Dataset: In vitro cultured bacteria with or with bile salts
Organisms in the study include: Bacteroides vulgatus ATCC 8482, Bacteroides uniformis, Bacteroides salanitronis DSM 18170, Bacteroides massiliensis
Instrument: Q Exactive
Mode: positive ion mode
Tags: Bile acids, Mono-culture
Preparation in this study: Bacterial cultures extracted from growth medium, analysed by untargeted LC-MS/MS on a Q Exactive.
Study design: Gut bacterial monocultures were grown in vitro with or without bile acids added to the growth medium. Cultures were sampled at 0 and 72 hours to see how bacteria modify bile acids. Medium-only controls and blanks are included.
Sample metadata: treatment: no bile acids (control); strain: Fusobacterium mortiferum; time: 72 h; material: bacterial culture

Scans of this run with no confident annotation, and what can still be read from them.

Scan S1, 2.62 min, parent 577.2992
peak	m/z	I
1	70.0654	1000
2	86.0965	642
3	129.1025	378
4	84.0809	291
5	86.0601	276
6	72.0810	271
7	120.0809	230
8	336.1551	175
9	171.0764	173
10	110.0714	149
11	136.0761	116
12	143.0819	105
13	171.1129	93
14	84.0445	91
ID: Best ion formula, uncertain: C27H41N6O8+. The call may need more than this one scan. (p = 0.56).
Peak assignments: 70.0654 C4H8N+; 72.0810 C4H10N+; 84.0445 C4H6NO+; 84.0809 C5H10N+; 86.0601 C4H8NO+; 86.0965 C5H12N+; 110.0714 C5H8N3+; 120.0809 C8H10N+; 129.1025 C6H13N2O+; 136.0761 C8H10NO+; 143.0819 C6H11N2O2+; 171.0764 C7H11N2O3+; 171.1129 C8H15N2O2+; 336.1551 C16H22N3O5+

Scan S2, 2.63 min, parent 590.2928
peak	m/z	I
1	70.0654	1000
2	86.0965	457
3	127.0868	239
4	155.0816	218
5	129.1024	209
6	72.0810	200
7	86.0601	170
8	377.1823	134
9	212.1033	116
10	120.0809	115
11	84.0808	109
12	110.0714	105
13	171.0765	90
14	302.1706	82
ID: Best ion formula, uncertain: C27H40N7O8+. (p = 0.55).
Peak assignments: 70.0654 C4H8N+; 72.0810 C4H10N+; 84.0808 C5H10N+; 86.0601 C4H8NO+; 86.0965 C5H12N+; 110.0714 C5H8N3+; 120.0809 C8H10N+; 127.0868 C6H11N2O+; 129.1024 C6H13N2O+; 155.0816 C7H11N2O2+; 171.0765 C7H11N2O3+; 212.1033 C9H14N3O3+; 302.1706 C13H24N3O5+; 377.1823 C18H25N4O5+

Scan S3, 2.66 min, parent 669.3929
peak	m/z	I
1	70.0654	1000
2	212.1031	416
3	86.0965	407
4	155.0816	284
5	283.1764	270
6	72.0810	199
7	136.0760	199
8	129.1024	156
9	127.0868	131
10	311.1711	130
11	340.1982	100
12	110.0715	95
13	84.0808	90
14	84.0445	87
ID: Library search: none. No formula scored well. Low-mass fragments fit 155.0816 C7H11N2O2+, 136.0760 C8H10NO+, 129.1024 C6H13N2O+, 127.0868 C6H11N2O+, 110.0715 C5H8N3+, 86.0965 C5H12N+, 84.0808 C5H10N+, 84.0445 C4H6NO+, 72.0810 C4H10N+, 70.0654 C4H8N+.
